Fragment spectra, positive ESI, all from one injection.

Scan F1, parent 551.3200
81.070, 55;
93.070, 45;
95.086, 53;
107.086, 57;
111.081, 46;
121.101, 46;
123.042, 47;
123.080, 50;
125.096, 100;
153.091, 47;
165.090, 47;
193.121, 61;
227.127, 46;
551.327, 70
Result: Formula candidates: C30H47O9+ 0.23. Small ions: 107.086 C8H11+, 95.086 C7H11+, 93.070 C7H9+, 81.070 C6H9+. RT = 4.7 min

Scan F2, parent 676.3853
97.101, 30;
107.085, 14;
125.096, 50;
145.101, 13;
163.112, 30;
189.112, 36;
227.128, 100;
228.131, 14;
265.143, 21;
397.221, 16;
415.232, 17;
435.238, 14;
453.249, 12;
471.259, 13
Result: Formula candidates: C40H54NO8+ 0.09. Small ions: 145.101 C11H13+, 97.101 C7H13+. RT = 4.7 min

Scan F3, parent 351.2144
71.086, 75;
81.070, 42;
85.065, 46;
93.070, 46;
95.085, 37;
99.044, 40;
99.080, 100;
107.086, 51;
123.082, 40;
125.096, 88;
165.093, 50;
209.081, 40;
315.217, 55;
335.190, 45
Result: Best ion formula, uncertain: C20H31O5+. A better scan would help confirm this. Confidence 0.79. RT = 4.7 min.
Peak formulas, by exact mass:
71.086: C5H11+
81.070: C6H9+
85.065: C5H9O+
93.070: C7H9+
95.085: C7H11+
99.044: C5H7O2+
99.080: C6H11O+
107.086: C8H11+
209.081: C11H13O4+

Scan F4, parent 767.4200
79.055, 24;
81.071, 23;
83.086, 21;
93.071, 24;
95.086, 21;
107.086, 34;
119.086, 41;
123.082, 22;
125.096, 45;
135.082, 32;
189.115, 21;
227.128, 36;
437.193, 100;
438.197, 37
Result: Small ions: 119.086 C9H11+, 107.086 C8H11+, 95.086 C7H11+, 93.071 C7H9+, 83.086 C6H11+, 81.071 C6H9+, 79.055 C6H7+. RT = 4.8 min

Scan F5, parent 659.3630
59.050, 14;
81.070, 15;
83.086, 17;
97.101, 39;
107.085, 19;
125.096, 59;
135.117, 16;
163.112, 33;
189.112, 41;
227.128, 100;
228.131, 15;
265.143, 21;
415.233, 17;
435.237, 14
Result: Formula candidates: C33H55O13+ 0.15. Small ions: 135.117 C10H15+, 107.085 C8H11+, 97.101 C7H13+, 83.086 C6H11+, 81.070 C6H9+, 59.050 C3H7O+. RT = 4.7 min

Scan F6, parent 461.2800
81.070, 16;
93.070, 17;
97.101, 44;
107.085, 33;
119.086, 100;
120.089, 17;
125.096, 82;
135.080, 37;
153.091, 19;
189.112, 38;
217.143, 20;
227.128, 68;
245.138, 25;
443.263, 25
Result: Small ions: 119.086 C9H11+, 107.085 C8H11+, 97.101 C7H13+, 81.070 C6H9+. RT = 4.8 min

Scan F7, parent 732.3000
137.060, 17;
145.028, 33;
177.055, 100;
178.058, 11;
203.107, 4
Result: Tentatively COc1cc(C=CC(=O)OCC(Cc2ccc(O)c(OC)c2)C(COC(=O)C=Cc2ccc(O)c(OC)c2)Cc2ccc(O)c(OC)c2)ccc1O (C40H42O12, [M+NH4]+). Class: Dibenzylbutane lignans. Confidence 0.64. RT = 4.8 min.
Peak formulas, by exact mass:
137.060: C8H9O2+
145.028: C9H5O2+
177.055: C10H9O3+
203.107: C13H15O2+
Possible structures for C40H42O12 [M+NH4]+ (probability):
64% COc1cc(C=CC(=O)OCC(Cc2ccc(O)c(OC)c2)C(COC(=O)C=Cc2ccc(O)c(OC)c2)Cc2ccc(O)c(OC)c2)ccc1O
7% COc1ccc(C=CC(=O)OCC(Cc2ccc(O)c(OC)c2)C(COC(=O)C=Cc2ccc(O)c(OC)c2)Cc2ccc(O)c(OC)c2)cc1O
29% not listed

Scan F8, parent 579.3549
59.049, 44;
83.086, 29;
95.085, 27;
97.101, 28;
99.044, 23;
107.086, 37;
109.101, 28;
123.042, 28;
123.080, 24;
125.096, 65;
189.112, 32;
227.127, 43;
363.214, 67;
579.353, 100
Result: Small ions: 109.101 C8H13+, 107.086 C8H11+, 97.101 C7H13+, 95.085 C7H11+, 83.086 C6H11+, 59.049 C3H7O+. RT = 4.7 min

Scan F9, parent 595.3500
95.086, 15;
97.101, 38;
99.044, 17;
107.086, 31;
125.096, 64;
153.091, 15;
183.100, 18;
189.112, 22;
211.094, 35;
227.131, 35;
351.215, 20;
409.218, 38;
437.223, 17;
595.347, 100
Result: Small ions: 107.086 C8H11+, 97.101 C7H13+, 95.086 C7H11+. RT = 4.7 min

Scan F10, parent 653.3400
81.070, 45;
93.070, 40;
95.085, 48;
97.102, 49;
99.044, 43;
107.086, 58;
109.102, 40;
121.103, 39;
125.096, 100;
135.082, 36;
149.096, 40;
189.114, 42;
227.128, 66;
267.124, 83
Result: Small ions: 109.102 C8H13+, 107.086 C8H11+, 97.102 C7H13+, 95.085 C7H11+, 93.070 C7H9+, 81.070 C6H9+. RT = 4.7 min

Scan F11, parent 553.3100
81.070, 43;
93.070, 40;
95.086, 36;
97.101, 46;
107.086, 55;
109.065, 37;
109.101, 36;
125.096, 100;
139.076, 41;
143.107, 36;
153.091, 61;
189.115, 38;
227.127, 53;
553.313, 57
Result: Small ions: 109.101 C8H13+, 107.086 C8H11+, 97.101 C7H13+, 95.086 C7H11+, 93.070 C7H9+, 81.070 C6H9+. RT = 4.7 min

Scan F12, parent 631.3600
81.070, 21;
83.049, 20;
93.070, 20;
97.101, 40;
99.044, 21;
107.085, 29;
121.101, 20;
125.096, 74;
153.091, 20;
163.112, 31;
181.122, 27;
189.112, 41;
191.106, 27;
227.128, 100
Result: Formula candidates: C39H51O7+ 0.12. Small ions: 107.085 C8H11+, 97.101 C7H13+, 93.070 C7H9+, 81.070 C6H9+. RT = 4.8 min

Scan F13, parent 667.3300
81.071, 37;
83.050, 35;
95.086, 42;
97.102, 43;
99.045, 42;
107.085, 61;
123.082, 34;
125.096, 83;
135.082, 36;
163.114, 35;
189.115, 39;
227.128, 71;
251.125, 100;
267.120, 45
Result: Best ion formula, uncertain: C32H52NaO13+. Another ion of the same compound would help confirm this. Confidence 0.67. RT = 4.7 min.
Peak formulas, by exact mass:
81.071: C6H9+
83.050: C5H7O+
95.086: C7H11+
97.102: C7H13+
99.045: C5H7O2+
107.085: C8H11+
227.128: C12H19O4+
251.125: C12H20NaO4+
267.120: C12H20NaO5+

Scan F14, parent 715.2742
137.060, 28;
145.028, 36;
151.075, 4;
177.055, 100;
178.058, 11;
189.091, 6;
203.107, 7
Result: Best ion formula, uncertain: C40H43O12+. Class: Dibenzylbutane lignans. Confidence 0.88. RT = 4.8 min.
Peak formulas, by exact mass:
137.060: C8H9O2+
145.028: C9H5O2+
151.075: C9H11O2+
177.055: C10H9O3+
189.091: C12H13O2+
203.107: C13H15O2+

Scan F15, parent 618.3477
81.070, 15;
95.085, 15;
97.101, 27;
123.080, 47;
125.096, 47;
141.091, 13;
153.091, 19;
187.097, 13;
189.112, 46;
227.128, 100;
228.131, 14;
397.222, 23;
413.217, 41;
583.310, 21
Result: Best ion formula, uncertain: C30H52NO12+. Another ion of the same compound would help confirm this. Confidence 0.79. RT = 4.7 min.
Peak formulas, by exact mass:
81.070: C6H9+
95.085: C7H11+
97.101: C7H13+
141.091: C8H13O2+
153.091: C9H13O2+
187.097: C9H15O4+
189.112: C9H17O4+
227.128: C12H19O4+
397.222: C21H33O7+
413.217: C21H33O8+
583.310: C30H47O11+ (H2O + NH3 lost)

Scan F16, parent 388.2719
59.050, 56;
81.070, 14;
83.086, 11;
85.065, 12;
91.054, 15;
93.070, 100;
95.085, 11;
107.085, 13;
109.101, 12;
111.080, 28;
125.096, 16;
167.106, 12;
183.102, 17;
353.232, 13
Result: Likely formula C20H34O6 ([M+NH4]+, ion C20H38NO6+). Confidence 0.83. RT = 4.8 min.
Peak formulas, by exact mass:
59.050: C3H7O+
81.070: C6H9+
83.086: C6H11+
85.065: C5H9O+
91.054: C7H7+
93.070: C7H9+
95.085: C7H11+
107.085: C8H11+
109.101: C8H13+
111.080: C7H11O+
167.106: C10H15O2+
183.102: C10H15O3+
353.232: C20H33O5+ (H2O + NH3 lost)

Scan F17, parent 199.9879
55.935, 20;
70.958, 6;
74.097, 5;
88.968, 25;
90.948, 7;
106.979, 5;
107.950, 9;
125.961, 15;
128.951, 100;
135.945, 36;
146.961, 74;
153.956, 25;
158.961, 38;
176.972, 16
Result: Likely inorganic or metal-containing ion. Confidence 0.80. RT = 4.7 min

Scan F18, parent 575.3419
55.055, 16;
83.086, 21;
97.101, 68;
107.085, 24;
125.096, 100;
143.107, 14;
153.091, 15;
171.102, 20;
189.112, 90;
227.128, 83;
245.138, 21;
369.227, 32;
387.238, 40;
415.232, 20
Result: Best ion formula, uncertain: C29H51O11+. RT = 4.7 min.
Peak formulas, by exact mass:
55.055: C4H7+
83.086: C6H11+
97.101: C7H13+
107.085: C8H11+
143.107: C8H15O2+
153.091: C9H13O2+
171.102: C9H15O3+
189.112: C9H17O4+
227.128: C12H19O4+
245.138: C12H21O5+
369.227: C20H33O6+
387.238: C20H35O7+
415.232: C21H35O8+

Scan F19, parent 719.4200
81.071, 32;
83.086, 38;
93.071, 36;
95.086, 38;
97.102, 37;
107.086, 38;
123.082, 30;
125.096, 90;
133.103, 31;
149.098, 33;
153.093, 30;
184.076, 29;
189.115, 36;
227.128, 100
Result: Small ions: 107.086 C8H11+, 97.102 C7H13+, 95.086 C7H11+, 93.071 C7H9+, 83.086 C6H11+, 81.071 C6H9+. RT = 4.7 min

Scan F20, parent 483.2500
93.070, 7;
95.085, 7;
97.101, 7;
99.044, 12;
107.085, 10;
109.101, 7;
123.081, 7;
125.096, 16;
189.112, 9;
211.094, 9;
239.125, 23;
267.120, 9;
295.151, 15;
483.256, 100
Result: Best ion formula, uncertain: C23H40NaO9+. Confidence 0.59. RT = 4.7 min.
Peak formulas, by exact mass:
93.070: C7H9+
95.085: C7H11+
97.101: C7H13+
99.044: C5H7O2+
107.085: C8H11+
109.101: C8H13+
189.112: C9H17O4+
211.094: C9H16NaO4+
239.125: C11H20NaO4+
267.120: C12H20NaO5+
295.151: C14H24NaO5+
483.256: C23H40NaO9+ (precursor)

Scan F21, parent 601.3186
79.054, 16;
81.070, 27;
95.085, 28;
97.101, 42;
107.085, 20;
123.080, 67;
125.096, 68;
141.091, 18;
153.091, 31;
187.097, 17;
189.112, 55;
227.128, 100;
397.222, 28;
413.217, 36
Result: Likely formula C30H48O12 ([M+H]+, ion C30H49O12+). A better scan would help confirm this. Confidence 0.85. RT = 4.7 min.
Peak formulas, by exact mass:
79.054: C6H7+
81.070: C6H9+
95.085: C7H11+
97.101: C7H13+
107.085: C8H11+
141.091: C8H13O2+
153.091: C9H13O2+
187.097: C9H15O4+
189.112: C9H17O4+
227.128: C12H19O4+
397.222: C21H33O7+
413.217: C21H33O8+

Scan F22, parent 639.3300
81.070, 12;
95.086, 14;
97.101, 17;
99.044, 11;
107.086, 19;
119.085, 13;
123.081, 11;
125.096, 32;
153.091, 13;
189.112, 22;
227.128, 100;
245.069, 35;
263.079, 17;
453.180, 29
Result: Best ion formula, uncertain: C31H52NaO12+. RT = 4.8 min.
Peak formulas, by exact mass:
81.070: C6H9+
95.086: C7H11+
97.101: C7H13+
99.044: C5H7O2+
107.086: C8H11+
119.085: C9H11+
153.091: C9H13O2+
189.112: C9H17O4+
227.128: C12H19O4+

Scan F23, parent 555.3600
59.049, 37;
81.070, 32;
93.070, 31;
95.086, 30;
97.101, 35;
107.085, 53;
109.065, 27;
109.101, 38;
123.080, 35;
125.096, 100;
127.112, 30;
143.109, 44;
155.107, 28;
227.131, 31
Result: Small ions: 109.101 C8H13+, 107.085 C8H11+, 97.101 C7H13+, 95.086 C7H11+, 93.070 C7H9+, 81.070 C6H9+, 59.049 C3H7O+. RT = 4.7 min

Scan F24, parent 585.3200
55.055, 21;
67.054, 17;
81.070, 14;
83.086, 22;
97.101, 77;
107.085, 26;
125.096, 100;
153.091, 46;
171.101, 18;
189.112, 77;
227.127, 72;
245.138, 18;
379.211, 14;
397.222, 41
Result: Best ion formula, uncertain: C30H49O11+. RT = 4.8 min.
Peak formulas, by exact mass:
55.055: C4H7+
67.054: C5H7+
81.070: C6H9+
83.086: C6H11+
97.101: C7H13+
107.085: C8H11+
153.091: C9H13O2+
171.101: C9H15O3+
189.112: C9H17O4+
227.127: C12H19O4+
245.138: C12H21O5+
379.211: C21H31O6+
397.222: C21H33O7+

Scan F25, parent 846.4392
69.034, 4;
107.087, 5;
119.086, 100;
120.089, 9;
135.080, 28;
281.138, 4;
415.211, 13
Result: Best ion formula, uncertain: C48H64NO12+. Another ion of the same compound would help confirm this. Confidence 0.69. RT = 4.8 min.
Peak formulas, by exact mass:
69.034: C4H5O+
107.087: C8H11+
119.086: C9H11+
281.138: C15H21O5+
415.211: C24H31O6+

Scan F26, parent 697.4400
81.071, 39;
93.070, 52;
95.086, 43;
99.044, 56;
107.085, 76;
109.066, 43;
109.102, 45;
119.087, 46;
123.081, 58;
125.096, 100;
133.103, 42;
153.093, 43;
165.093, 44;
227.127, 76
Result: Small ions: 109.102 C8H13+, 95.086 C7H11+, 93.070 C7H9+, 81.071 C6H9+. RT = 4.8 min

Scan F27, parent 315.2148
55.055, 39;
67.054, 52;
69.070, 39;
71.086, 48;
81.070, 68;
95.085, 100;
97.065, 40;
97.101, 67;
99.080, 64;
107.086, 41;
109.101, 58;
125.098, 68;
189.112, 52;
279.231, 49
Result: Likely formula C17H30O5 ([M+H]+, ion C17H31O5+). Confidence 0.80. RT = 4.7 min.
Peak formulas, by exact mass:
55.055: C4H7+
67.054: C5H7+
69.070: C5H9+
71.086: C5H11+
81.070: C6H9+
95.085: C7H11+
97.065: C6H9O+
97.101: C7H13+
99.080: C6H11O+
107.086: C8H11+
109.101: C8H13+
189.112: C9H17O4+

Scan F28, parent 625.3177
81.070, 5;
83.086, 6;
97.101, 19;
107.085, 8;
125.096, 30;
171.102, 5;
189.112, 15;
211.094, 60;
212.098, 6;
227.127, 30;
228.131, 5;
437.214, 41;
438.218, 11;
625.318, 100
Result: Best ion formula, uncertain: C30H50NaO12+. RT = 4.8 min.
Peak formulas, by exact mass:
81.070: C6H9+
83.086: C6H11+
97.101: C7H13+
107.085: C8H11+
171.102: C9H15O3+
189.112: C9H17O4+
211.094: C9H16NaO4+
625.318: C30H50NaO12+ (precursor)

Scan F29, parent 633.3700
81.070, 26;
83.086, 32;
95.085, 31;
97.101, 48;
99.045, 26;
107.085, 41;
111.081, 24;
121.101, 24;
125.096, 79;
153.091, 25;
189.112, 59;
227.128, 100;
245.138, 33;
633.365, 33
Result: Small ions: 99.045 C5H7O2+, 97.101 C7H13+, 83.086 C6H11+, 81.070 C6H9+. RT = 4.7 min

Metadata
Organism: Homo sapiens
Mass spectrometer: Q Exactive
Preparation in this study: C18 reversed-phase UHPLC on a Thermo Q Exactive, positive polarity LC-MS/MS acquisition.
Material: feces
Method: C18 RP-UHPLC, positive mode, Q Exactive
Title: ONR HumanStudy
Accession: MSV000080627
